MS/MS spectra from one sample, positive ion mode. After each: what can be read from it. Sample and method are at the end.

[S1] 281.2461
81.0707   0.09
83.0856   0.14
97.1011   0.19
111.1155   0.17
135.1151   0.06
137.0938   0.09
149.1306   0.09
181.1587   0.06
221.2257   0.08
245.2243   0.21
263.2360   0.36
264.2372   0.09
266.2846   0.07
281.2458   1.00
Likely formula C18H32O2 ([M+H]+, ion C18H33O2+). Likely class: Fatty Acyls. Eluted at 7.7 min.
Assigned peaks: 281.2458 C18H33O2+ (precursor); 263.2360 C18H31O+; 245.2243 C18H29+; 221.2257 C16H29+; 181.1587 C12H21O+; 149.1306 C11H17+; 135.1151 C10H15+; 111.1155 C8H15+; 97.1011 C7H13+; 83.0856 C6H11+

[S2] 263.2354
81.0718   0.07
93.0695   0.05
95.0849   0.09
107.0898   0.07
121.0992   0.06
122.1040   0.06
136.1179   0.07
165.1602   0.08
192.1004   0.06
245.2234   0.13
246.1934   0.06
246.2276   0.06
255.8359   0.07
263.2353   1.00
Composition C18H31O+; not identified further. Eluted at 7.7 min.

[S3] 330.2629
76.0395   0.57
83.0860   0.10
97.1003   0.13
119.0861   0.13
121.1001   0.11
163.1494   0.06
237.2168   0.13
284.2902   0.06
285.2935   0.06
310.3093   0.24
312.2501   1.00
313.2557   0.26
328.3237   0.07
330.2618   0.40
[M+H]+ of C18H35NO4; a weak lead is 3-hydroxyhexadecanoyl glycine, CCCCCCCCCCCCCC(O)CC(=O)NCC(=O)O or something close to it. This scan alone may not settle the call. Eluted at 7.8 min.
Assigned peaks: 330.2618 C18H36NO4+ (precursor); 312.2501 C18H34NO3+; 121.1001 C9H13+; 97.1003 C7H13+; 83.0860 C6H11+; 76.0395 C2H6NO2+
Possible structures for C18H35NO4 [M+H]+ (probability): 3-hydroxyhexadecanoyl glycine, CCCCCCCCCCCCCC(O)CC(=O)NCC(=O)O (19%); none of these (81%)

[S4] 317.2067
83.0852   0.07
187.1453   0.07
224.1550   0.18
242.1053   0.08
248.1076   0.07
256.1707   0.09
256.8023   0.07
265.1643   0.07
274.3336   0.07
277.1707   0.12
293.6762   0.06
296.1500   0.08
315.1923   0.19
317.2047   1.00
Composition C18H30NaO3+; not identified further. This ion alone may not settle the call. Eluted at 7.9 min.

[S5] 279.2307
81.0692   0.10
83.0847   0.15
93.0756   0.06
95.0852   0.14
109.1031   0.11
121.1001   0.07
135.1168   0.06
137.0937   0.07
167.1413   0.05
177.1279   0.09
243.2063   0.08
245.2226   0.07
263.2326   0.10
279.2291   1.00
Fragments with one fitting formula: 135.1168 C10H15+, 121.1001 C9H13+, 95.0852 C7H11+, 83.0847 C6H11+, 81.0692 C6H9+. Eluted at 7.9 min.

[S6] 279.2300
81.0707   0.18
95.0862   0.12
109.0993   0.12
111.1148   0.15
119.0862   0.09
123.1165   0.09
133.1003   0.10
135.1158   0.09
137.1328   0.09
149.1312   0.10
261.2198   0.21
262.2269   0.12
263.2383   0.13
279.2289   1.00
Composition C18H31O2+; not identified further. Eluted at 7.9 min.

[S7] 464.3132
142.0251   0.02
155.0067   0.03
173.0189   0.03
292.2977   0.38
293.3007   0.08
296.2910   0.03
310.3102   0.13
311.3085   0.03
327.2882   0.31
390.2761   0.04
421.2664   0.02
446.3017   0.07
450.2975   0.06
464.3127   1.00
Tentatively the lipid LPE O-18:2 (C23H46NO6P, [M+H]+). Eluted at 7.9 min.
Assigned peaks: 464.3127 C23H47NO6P+ (precursor); 450.2975 C22H45NO6P+; 446.3017 C23H45NO5P+; 421.2664 C21H42O6P+; 390.2761 C20H41NO4P+; 327.2882 C20H39O3+; 310.3102 C20H40NO+; 296.2910 C19H38NO+; 292.2977 C20H38N+; 173.0189 C3H10O6P+; 142.0251 C2H9NO4P+

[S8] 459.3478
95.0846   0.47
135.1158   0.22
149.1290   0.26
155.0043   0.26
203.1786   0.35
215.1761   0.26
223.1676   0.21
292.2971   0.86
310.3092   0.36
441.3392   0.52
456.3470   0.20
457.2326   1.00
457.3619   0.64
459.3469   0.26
Best ion formula, uncertain: C29H47O4+. This scan alone may not settle the call. Eluted at 8.0 min.

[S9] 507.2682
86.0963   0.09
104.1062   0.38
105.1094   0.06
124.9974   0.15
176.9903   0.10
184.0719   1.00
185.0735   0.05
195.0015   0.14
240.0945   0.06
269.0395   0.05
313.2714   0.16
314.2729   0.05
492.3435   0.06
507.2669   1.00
Fragments with one fitting formula: 104.1062 C5H14NO+, 86.0963 C5H12N+. Commonly read as 104.1062 (choline), though other structures fit. Eluted at 8.0 min.

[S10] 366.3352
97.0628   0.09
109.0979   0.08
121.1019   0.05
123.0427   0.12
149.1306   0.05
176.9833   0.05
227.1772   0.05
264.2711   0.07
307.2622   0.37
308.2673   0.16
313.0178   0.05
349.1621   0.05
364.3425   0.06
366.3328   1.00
Best ion formula, uncertain: C23H44NO2+. Eluted at 8.0 min.

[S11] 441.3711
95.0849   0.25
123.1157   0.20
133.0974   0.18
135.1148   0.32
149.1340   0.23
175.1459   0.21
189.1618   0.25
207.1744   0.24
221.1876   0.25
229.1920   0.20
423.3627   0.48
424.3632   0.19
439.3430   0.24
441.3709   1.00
Composition C30H49O2+; not identified further. Likely class: Prenol lipids. Eluted at 8.0 min.
Assigned peaks: 441.3709 C30H49O2+ (precursor); 229.1920 C17H25+; 221.1876 C15H25O+; 207.1744 C14H23O+; 189.1618 C14H21+; 175.1459 C13H19+; 135.1148 C10H15+; 123.1157 C9H15+; 95.0849 C7H11+

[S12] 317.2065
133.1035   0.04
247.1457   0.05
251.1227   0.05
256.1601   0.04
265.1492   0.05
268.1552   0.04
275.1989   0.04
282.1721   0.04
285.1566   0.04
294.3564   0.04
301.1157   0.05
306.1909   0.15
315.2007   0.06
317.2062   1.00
Composition C18H30NaO3+; not identified further. This ion alone may not settle the call. Eluted at 8.1 min.

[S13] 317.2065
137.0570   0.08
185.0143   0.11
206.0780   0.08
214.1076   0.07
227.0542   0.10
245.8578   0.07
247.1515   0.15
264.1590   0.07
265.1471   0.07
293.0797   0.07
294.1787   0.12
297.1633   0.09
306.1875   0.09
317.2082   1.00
Best ion formula, uncertain: C18H30NaO3+. This ion alone may not settle the call. Eluted at 8.1 min.

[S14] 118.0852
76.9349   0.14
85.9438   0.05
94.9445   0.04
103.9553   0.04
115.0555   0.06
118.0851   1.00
Best ion formula, uncertain: C5H12NO2+. This scan alone may not settle the call. Eluted at 8.1 min.

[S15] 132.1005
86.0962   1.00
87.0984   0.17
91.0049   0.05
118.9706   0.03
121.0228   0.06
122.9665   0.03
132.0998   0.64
Likely formula C6H13NO2 ([M+H]+, ion C6H14NO2+). Likely class: Carboxylic acids and derivatives. This scan alone may not settle the call. Eluted at 8.1 min.
Assigned peaks: 132.0998 C6H14NO2+ (precursor); 86.0962 C5H12N+
Possible structures for C6H13NO2 [M+H]+ (probability): Leucine, CC(C)CC(N)C(=O)O (41%); Isoleucine, CCC(C)C(N)C(=O)O (7%); none of these (52%)

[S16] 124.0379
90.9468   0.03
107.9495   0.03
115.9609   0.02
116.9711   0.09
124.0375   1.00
Best ion formula, uncertain: C6H6NO2+. This scan alone may not settle the call. Eluted at 8.1 min.

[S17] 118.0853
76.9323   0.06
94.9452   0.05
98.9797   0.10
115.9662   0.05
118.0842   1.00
Best ion formula, uncertain: C5H12NO2+. Eluted at 8.1 min.

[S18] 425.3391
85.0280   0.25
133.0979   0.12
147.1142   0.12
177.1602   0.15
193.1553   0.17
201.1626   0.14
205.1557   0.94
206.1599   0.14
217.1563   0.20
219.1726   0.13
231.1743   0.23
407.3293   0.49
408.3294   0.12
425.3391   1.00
Likely formula C29H44O2 ([M+H]+, ion C29H45O2+). Eluted at 8.1 min.
Assigned peaks: 425.3391 C29H45O2+ (precursor); 407.3293 C29H43O+; 231.1743 C16H23O+; 219.1726 C15H23O+; 217.1563 C15H21O+; 205.1557 C14H21O+; 201.1626 C15H21+; 85.0280 C4H5O2+

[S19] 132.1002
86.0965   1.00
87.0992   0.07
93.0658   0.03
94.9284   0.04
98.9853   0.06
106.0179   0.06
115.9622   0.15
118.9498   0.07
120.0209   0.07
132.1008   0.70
[M+H]+ of C6H13NO2; a weak lead is Leucine, CC(C)CC(N)C(=O)O or something close to it. Likely class: Carboxylic acids and derivatives. Eluted at 8.2 min.
Assigned peaks: 132.1008 C6H14NO2+ (precursor); 86.0965 C5H12N+
Possible structures for C6H13NO2 [M+H]+ (probability): Leucine, CC(C)CC(N)C(=O)O (51%); Isoleucine, CCC(C)C(N)C(=O)O (7%); none of these (42%)

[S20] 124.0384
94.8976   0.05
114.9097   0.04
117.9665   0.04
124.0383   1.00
Best ion formula, uncertain: C6H6NO2+. Eluted at 8.2 min.

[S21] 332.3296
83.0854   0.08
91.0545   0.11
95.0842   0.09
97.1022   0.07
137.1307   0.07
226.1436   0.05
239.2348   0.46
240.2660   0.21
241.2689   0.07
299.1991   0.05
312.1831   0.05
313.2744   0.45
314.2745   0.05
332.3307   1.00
Best ion formula, uncertain: C23H42N+. Eluted at 8.2 min.

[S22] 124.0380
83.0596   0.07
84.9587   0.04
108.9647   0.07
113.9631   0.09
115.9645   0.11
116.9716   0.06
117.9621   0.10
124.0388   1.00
Best ion formula, uncertain: C6H6NO2+. This scan alone may not settle the call. Eluted at 8.2 min.

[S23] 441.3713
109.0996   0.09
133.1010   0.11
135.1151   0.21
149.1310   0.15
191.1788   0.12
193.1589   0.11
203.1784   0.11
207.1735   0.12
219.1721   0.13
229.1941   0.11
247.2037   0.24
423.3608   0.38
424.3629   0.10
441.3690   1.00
[M+H]+ of C30H48O2; a weak lead is Soyaspongenol C, CC1(C)C=CC2(C)CCC3(C)C(=CCC4C5(C)CCC(O)C(C)(CO)C5CCC43C)C2C1 or something close to it. Likely class: Prenol lipids. Eluted at 8.2 min.
Assigned peaks: 441.3690 C30H49O2+ (precursor); 423.3608 C30H47O+; 247.2037 C17H27O+; 229.1941 C17H25+; 219.1721 C15H23O+; 207.1735 C14H23O+; 203.1784 C15H23+; 191.1788 C14H23+; 149.1310 C11H17+; 135.1151 C10H15+; 133.1010 C10H13+; 109.0996 C8H13+
Possible structures for C30H48O2 [M+H]+ (probability): Soyaspongenol C, CC1(C)C=CC2(C)CCC3(C)C(=CCC4C5(C)CCC(O)C(C)(CO)C5CCC43C)C2C1 (27%); CC1(C)CCC23CCC4(C)C(CCC5C6(C)CC(=O)CC(C)(C)C6CCC54C)C2C1OC3 (11%); allobetulone, CC1(C)CCC23CCC4(C)C(CCC5C6(C)CCC(=O)C(C)(C)C6CCC54C)C2C1OC3 (8%); none of these (54%)

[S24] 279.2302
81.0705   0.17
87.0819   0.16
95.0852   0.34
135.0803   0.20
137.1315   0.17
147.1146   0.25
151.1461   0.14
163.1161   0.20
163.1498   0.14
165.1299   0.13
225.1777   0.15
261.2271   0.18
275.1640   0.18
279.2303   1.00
Best ion formula, uncertain: C18H31O2+. Eluted at 8.3 min.

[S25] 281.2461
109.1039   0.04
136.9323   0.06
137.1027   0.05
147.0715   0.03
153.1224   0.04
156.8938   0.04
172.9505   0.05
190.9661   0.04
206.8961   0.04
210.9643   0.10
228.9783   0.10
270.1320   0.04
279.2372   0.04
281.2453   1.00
Best ion formula, uncertain: C18H33O2+. This scan alone may not settle the call. Eluted at 8.4 min.

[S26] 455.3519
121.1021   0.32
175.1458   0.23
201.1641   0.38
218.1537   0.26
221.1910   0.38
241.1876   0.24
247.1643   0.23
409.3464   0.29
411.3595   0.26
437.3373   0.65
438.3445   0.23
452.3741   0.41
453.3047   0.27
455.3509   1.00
Composition C30H47O3+; not identified further. Eluted at 8.4 min.

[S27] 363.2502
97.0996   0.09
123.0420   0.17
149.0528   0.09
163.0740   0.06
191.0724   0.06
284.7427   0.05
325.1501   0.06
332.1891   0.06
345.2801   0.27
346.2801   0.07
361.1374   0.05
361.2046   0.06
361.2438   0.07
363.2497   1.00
Best ion formula, uncertain: C22H35O4+. This scan alone may not settle the call. Eluted at 8.4 min.

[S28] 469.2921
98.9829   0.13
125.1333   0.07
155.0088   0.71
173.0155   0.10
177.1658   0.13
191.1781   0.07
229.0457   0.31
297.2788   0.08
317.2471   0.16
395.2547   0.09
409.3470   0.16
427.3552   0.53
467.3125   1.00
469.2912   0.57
Best ion formula, uncertain: C22H46O8P+. This scan alone may not settle the call. Eluted at 8.4 min.

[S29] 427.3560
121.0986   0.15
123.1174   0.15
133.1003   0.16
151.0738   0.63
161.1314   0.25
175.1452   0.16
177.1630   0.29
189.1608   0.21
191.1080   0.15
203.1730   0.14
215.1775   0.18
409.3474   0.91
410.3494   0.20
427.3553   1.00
Likely formula C29H46O2 ([M+H]+, ion C29H47O2+). Eluted at 8.4 min.

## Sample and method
Organism or sample type: Mus musculus
Mass spectrometer: maXis
Preparation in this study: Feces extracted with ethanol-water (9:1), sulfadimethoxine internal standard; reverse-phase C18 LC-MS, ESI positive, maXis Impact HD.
Run details: extract: ethanol-water (9:1); material: feces; method: reverse phase C18, ESI positive, maXis Impact HD; time: 6 months; antibiotics: none; genotype: wild type; strain: C57Bl/6; treatment: normal chow diet
Data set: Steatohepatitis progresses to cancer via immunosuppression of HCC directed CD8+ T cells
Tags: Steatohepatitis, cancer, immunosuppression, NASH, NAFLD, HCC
